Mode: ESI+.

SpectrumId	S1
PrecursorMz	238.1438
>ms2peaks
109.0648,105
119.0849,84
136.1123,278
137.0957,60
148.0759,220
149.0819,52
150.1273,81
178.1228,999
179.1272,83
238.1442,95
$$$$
C13H20NO3+; most likely C13H19NO3 as [M+H]+. No structure assigned. Elutes at 5.4 min.
Fragment ions: 109.0648 C7H9O+; 119.0849 C9H11+; 136.1123 C9H14N+; 137.0957 C9H13O+; 148.0759 C9H10NO+ (loss of C4H10O2); 150.1273 C10H16N+ (loss of C3H4O3); 178.1228 C11H16NO+ (loss of C2H4O2); 238.1442 C13H20NO3+ (precursor)

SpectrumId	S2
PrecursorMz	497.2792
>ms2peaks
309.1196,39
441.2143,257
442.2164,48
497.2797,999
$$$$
Best ion formula, uncertain: C32H37N2O3+. This scan alone may not settle the call. Elutes at 8.2 min.

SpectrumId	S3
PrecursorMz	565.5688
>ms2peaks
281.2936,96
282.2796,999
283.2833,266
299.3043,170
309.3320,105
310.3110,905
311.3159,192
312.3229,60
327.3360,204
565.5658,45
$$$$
Tentatively N-[2-(hexadecanoylamino)ethyl]octadecanamide, CCCCCCCCCCCCCCCCCC(=O)NCCNC(=O)CCCCCCCCCCCCCCC or a related isomer (C36H72N2O2, [M+H]+). Likely class: Fatty Acyls. Elutes at 9.0 min.
Fragment ions: 281.2936 C18H37N2+; 282.2796 C18H36NO+; 299.3043 C18H39N2O+; 310.3110 C20H40NO+; 327.3360 C20H43N2O+; 565.5658 C36H73N2O2+ (precursor)
Ranked candidates for C36H72N2O2 [M+H]+: N-[2-(hexadecanoylamino)ethyl]octadecanamide, CCCCCCCCCCCCCCCCCC(=O)NCCNC(=O)CCCCCCCCCCCCCCC: 0.43; other: 0.57

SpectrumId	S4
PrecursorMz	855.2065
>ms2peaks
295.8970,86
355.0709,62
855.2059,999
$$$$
Reads as siloxane background ion. This scan alone may not settle the call. Elutes at 10.9 min.

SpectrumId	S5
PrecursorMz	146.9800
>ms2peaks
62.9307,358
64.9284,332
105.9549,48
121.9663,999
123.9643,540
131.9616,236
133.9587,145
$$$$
Reads as inorganic or metal-containing ion. Elutes at 11.5 min.

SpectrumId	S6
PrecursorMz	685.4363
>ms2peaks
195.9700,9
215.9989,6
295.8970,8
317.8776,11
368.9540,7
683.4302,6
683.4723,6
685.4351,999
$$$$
Ion formula C42H63NaO4P+; adduct and structure open. Another ion of the same compound would help confirm this. Elutes at 11.7 min.

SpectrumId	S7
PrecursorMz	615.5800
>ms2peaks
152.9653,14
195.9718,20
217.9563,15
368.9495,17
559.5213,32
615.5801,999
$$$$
Ion formula C38H76N2NaO2+; adduct and structure open. Another ion of the same compound would help confirm this. Elutes at 12.0 min.

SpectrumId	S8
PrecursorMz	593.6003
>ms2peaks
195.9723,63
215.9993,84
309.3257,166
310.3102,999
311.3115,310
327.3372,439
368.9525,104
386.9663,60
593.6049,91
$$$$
[M+H]+ of C38H76N2O2; probably CCCCCCCCCCCCCCCCCC(=O)NCCNC(=O)CCCCCCCCCCCCCCCCC or a near isomer. Likely class: Fatty Acyls. Elutes at 12.0 min.
Fragment ions: 309.3257 C20H41N2+; 310.3102 C20H40NO+; 327.3372 C20H43N2O+
Ranked candidates for C38H76N2O2 [M+H]+: CCCCCCCCCCCCCCCCCC(=O)NCCNC(=O)CCCCCCCCCCCCCCCCC: 0.74; other: 0.26

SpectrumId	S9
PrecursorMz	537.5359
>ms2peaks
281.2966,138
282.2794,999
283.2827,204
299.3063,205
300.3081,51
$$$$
Tentatively N-[2-(hexadecanoylamino)ethyl]hexadecanamide, CCCCCCCCCCCCCCCC(=O)NCCNC(=O)CCCCCCCCCCCCCCC or a related isomer (C34H68N2O2, [M+H]+). Likely class: Fatty Acyls. Elutes at 12.0 min.
Fragment ions: 281.2966 C18H37N2+; 282.2794 C18H36NO+; 299.3063 C18H39N2O+
Ranked candidates for C34H68N2O2 [M+H]+: N-[2-(hexadecanoylamino)ethyl]hexadecanamide, CCCCCCCCCCCCCCCC(=O)NCCNC(=O)CCCCCCCCCCCCCCC: 0.68; other: 0.32

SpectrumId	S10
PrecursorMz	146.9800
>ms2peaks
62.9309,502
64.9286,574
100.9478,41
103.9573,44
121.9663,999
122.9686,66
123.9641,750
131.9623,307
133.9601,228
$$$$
Reads as inorganic or metal-containing ion. Elutes at 12.0 min.

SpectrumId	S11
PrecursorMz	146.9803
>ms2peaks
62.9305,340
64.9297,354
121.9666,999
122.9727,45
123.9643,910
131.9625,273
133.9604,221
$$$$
Reads as inorganic or metal-containing ion. Elutes at 12.6 min.

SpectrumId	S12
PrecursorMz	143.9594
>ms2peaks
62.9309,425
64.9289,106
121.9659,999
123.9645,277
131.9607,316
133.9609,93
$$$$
Reads as inorganic or metal-containing ion. Elutes at 12.8 min.

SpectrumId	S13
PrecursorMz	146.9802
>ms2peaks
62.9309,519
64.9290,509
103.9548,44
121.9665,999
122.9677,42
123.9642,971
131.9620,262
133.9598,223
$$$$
Reads as inorganic or metal-containing ion. Elutes at 13.1 min.

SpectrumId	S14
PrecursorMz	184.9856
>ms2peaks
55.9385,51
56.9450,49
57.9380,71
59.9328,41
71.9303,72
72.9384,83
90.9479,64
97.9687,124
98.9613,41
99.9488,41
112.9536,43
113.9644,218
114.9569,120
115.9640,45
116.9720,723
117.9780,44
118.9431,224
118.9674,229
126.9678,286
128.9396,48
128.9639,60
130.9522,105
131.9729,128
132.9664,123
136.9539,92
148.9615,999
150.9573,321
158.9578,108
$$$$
Reads as inorganic or metal-containing ion. Elutes at 13.2 min.

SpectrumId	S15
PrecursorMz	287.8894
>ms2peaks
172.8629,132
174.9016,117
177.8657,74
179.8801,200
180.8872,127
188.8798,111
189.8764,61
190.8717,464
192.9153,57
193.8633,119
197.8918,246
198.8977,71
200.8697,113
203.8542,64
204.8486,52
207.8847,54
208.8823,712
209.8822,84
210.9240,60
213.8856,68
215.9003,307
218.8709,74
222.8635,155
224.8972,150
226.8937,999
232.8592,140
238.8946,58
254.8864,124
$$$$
Reads as inorganic or metal-containing ion. Elutes at 13.3 min.

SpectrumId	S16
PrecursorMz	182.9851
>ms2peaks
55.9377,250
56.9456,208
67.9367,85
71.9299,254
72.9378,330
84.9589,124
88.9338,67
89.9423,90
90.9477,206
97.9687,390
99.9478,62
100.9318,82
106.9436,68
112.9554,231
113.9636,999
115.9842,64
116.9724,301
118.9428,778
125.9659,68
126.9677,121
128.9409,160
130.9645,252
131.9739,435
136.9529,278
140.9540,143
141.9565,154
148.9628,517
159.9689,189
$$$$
Reads as inorganic or metal-containing ion. Elutes at 13.3 min.

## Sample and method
Source given for the study: food metagenome
Instrument: maXis
Material: food and beverage
Method: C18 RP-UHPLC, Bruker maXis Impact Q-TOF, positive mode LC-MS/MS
Extract: ethanol
Dataset: Global Foodomics dataset 3500
